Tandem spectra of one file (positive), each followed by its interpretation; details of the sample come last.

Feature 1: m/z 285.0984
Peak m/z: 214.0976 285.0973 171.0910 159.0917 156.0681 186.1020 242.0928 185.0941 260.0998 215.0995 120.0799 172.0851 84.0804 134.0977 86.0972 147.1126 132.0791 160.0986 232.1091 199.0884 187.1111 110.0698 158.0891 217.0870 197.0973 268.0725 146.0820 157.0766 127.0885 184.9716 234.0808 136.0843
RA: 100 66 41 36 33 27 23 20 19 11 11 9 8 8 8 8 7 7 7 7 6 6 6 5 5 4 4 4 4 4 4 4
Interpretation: Neutral losses: HNCO to 242.0928. Small ions: 159.0917 C10H11N2+, 147.1126 C6H15N2O2+, 84.0804 C5H10N+. Commonly read as 159.0917 (tryptophan immonium), though other structures fit. RT = 2.5 min

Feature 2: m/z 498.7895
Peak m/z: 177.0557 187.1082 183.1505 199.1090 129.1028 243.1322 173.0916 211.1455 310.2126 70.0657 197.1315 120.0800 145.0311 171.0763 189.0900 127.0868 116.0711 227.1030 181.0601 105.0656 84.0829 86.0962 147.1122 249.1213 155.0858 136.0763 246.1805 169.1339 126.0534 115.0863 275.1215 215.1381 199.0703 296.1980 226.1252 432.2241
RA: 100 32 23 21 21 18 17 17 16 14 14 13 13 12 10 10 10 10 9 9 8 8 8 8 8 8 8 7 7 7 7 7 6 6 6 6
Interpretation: Small ions: 171.0763 C7H11N2O3+, 155.0858 C12H11+, 129.1028 C6H13N2O+, 127.0868 C6H11N2O+, 116.0711 C5H10NO2+, 105.0656 C3H9N2O2+, 86.0962 C5H12N+, 70.0657 C4H8N+. RT = 3.0 min

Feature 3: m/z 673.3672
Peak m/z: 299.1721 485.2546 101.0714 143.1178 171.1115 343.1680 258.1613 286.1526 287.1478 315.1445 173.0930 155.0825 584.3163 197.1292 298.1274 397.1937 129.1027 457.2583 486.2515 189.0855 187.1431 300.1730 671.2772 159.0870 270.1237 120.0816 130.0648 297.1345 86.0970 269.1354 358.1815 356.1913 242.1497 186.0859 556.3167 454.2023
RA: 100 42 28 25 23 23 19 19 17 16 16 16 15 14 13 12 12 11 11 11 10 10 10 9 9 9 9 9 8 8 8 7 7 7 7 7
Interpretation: Fragment formulas: 258.1613 C15H20N3O+, 173.0930 C7H13N2O3+, 143.1178 C7H15N2O+, 101.0714 C4H9N2O+. Likely formula C32H48N8O8 ([M+H]+, ion C32H49N8O8+). RT = 3.7 min.
Structure candidates for C32H48N8O8 [M+H]+, most likely first: CC(C)CC(NC(=O)CN)C(=O)NC(CCC(N)=O)C(=O)NC(Cc1c[nH]c2ccccc12)C(=O)NC(C(=O)NC(C)C(=O)O)C(C)C (in silico), p=0.10; not listed, p=0.90

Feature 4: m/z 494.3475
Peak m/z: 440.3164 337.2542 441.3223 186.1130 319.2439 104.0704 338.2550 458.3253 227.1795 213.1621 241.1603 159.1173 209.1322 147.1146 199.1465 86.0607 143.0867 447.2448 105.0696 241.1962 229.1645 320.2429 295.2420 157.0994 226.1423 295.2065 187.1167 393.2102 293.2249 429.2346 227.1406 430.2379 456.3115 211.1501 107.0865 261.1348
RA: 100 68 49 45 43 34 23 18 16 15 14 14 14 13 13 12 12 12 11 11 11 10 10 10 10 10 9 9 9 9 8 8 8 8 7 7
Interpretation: Neutral losses: 3 H2O to 440.3164. Assigned ions: 440.3164 C28H42NO3+, 186.1130 C9H16NO3+, 104.0704 C4H10NO2+. [M+H]+ of C28H47NO6; a weak lead is CCOC(=O)CNC(=O)CCC(C)C1CCC2C3C(O)CC4CC(O)CCC4(C)C3CC(O)C12C or something close to it. RT = 4.4 min.
Structure candidates for C28H47NO6 [M+H]+, most likely first: CCOC(=O)CNC(=O)CCC(C)C1CCC2C3C(O)CC4CC(O)CCC4(C)C3CC(O)C12C, p=0.16; not listed, p=0.84

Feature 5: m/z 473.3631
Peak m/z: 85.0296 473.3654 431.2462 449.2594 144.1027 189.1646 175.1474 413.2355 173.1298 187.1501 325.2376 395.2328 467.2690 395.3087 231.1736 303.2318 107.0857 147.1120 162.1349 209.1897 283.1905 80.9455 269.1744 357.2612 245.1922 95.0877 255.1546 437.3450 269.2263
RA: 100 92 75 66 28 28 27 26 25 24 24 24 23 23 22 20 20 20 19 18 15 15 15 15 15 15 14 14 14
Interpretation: Peaks explained: 325.2376 C19H33O4+, 303.2318 C20H31O2+, 283.1905 C16H27O4+, 209.1897 C14H25O+, 189.1646 C14H21+, 107.0857 C8H11+. Best ion formula, uncertain: C30H49O4+. RT = 6.0 min

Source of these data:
Source: Acinonyx jubatus
Acquired on: maXis
Run details: time: Day 25; method: C18 positive ESI maXis; material: feces; health: unhealthy
Study: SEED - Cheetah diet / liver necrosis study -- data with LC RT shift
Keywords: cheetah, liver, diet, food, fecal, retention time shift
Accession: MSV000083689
